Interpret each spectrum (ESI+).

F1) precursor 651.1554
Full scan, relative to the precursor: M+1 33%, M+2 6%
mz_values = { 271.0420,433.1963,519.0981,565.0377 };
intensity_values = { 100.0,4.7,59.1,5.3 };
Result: Ion formula C29H31O17+; adduct and structure open. This scan alone may not settle the call. Much of the strong signal is not assigned to this ion. It comes off at 3931 s. CE 35.

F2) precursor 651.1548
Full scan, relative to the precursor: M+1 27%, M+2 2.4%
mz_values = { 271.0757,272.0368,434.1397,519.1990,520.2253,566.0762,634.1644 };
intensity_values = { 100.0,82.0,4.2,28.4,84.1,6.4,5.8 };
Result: Ion formula C29H31O17+; adduct and structure open. This scan alone may not settle the call. (p = 0.98). It comes off at 3940 s. CE 35.
Fragment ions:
271.0757: C19H11O2+

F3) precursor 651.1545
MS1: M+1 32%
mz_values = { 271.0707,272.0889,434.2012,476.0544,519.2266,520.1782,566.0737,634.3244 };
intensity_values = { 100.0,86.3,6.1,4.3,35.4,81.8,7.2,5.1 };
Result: Ion formula C29H31O17+; adduct and structure open. This scan alone may not settle the call. Much of the strong signal is not assigned to this ion. It comes off at 3943 s. CE 35.

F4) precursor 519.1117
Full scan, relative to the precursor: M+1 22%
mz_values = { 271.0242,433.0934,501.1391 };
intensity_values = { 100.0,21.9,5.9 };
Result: Tentatively O=C(O)CC(=O)OCC1OC(Oc2cc(O)c3c(=O)cc(-c4ccc(O)cc4)oc3c2)C(O)C(O)C1O or a related isomer (C24H22O13, [M+H]+). This scan alone may not settle the call. (p = 0.52). It comes off at 3958 s. CE 35.

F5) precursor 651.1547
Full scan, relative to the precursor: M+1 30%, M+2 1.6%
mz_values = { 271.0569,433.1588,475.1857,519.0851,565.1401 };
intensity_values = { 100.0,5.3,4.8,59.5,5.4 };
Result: Ion formula C29H31O17+; adduct and structure open. This scan alone may not settle the call. It comes off at 3962 s. CE 35.

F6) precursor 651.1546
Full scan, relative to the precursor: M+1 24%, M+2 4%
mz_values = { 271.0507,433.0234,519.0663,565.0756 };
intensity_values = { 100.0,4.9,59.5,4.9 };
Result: Ion formula C29H31O17+; adduct and structure open. This scan alone may not settle the call. Much of the strong signal is not assigned to this ion. It comes off at 3966 s. CE 35.

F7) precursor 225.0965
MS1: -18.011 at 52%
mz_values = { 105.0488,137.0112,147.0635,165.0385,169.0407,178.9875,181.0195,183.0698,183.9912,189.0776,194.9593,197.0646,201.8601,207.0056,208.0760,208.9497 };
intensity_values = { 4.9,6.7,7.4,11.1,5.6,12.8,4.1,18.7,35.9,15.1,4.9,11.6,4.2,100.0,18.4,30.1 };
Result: Best ion formula, uncertain: C8H17O7+. Another ion of the same compound would help confirm this. Much of the strong signal is not assigned to this ion. It comes off at 3973 s. CE 35.

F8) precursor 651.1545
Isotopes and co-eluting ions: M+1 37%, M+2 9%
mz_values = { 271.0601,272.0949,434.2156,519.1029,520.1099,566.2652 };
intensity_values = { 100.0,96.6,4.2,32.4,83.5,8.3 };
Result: Ion formula C29H31O17+; adduct and structure open. This scan alone may not settle the call. It comes off at 3974 s. CE 35.

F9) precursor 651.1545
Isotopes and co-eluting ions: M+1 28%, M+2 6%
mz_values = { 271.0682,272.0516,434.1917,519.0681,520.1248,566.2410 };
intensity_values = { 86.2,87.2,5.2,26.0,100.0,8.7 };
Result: Ion formula C29H31O17+; adduct and structure open. This scan alone may not settle the call. It comes off at 3979 s. CE 35.

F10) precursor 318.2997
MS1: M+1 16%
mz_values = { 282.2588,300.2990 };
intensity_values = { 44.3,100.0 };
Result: Best ion formula, uncertain: C18H40NO3+. Much of the strong signal is not assigned to this ion. It comes off at 3983 s. CE 35.

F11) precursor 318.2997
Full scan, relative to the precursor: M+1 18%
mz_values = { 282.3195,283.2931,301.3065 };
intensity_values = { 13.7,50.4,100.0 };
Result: Best ion formula, uncertain: C18H40NO3+. Much of the strong signal is not assigned to this ion. It comes off at 3990 s. CE 35.

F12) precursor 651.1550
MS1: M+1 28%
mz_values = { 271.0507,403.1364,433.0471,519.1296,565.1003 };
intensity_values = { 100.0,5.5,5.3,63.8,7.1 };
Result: Ion formula C29H31O17+; adduct and structure open. This scan alone may not settle the call. Much of the strong signal is not assigned to this ion. It comes off at 3997 s. CE 35.

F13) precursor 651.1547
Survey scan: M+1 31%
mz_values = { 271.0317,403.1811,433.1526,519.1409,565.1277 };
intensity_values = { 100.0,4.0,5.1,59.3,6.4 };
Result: Ion formula C29H31O17+; adduct and structure open. This scan alone may not settle the call. It comes off at 4000 s. CE 35.

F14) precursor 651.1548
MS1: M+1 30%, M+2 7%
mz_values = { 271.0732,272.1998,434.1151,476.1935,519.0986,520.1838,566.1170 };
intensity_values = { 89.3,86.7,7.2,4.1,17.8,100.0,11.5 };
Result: Ion formula C29H31O17+; adduct and structure open. This scan alone may not settle the call. It comes off at 4011 s. CE 35.

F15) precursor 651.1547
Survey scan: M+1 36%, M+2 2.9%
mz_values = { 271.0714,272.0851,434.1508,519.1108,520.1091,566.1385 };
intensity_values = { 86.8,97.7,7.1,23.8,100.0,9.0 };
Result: Ion formula C29H31O17+; adduct and structure open. This scan alone may not settle the call. It comes off at 4012 s. CE 35.

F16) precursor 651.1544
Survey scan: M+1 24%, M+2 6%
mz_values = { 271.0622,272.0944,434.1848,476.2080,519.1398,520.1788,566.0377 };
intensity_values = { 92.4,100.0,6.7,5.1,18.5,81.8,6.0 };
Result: Ion formula C29H31O17+; adduct and structure open. This scan alone may not settle the call. Much of the strong signal is not assigned to this ion. It comes off at 4016 s. CE 35.

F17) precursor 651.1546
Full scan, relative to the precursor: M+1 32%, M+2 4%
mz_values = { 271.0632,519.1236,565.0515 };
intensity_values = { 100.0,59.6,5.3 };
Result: Ion formula C29H31O17+; adduct and structure open. This scan alone may not settle the call. Much of the strong signal is not assigned to this ion. It comes off at 4034 s. CE 35.

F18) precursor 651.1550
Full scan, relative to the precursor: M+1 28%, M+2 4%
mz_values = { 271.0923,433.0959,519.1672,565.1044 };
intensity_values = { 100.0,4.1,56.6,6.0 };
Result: Ion formula C29H31O17+; adduct and structure open. This scan alone may not settle the call. Much of the strong signal is not assigned to this ion. It comes off at 4039 s. CE 35.

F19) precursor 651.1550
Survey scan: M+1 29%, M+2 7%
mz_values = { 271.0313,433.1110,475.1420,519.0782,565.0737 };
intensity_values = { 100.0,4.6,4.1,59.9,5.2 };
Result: Formula candidates: C30H27N4O13+ (score 0.16, explains 100%). It comes off at 4070 s. CE 35.

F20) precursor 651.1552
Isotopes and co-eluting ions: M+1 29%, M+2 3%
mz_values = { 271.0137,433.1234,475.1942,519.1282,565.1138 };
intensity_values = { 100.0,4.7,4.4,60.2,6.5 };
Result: Ion formula C29H31O17+; adduct and structure open. This scan alone may not settle the call. It comes off at 4106 s. CE 35.

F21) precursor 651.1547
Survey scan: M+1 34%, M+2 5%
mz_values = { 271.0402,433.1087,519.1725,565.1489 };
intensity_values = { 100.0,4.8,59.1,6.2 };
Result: Ion formula C29H31O17+; adduct and structure open. This scan alone may not settle the call. (p = 0.98). It comes off at 4110 s. CE 35.

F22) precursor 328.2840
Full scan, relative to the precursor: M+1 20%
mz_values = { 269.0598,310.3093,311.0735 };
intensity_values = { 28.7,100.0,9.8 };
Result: Best ion formula, uncertain: C19H38NO3+. This scan alone may not settle the call. Much of the strong signal is not assigned to this ion. It comes off at 4116 s. CE 35.

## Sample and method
Listed for the study as a whole: Petroselinum crispum, blank sample
Acquired on: LTQ-FT (Thermo Fisher Scientific)
Sample: treatment: greenhouse grown, 34S labeled; tissue: shoot; organism: Petroselinum crispum; cultivar: Paramount
Dataset: LC-MS analysis of parsley
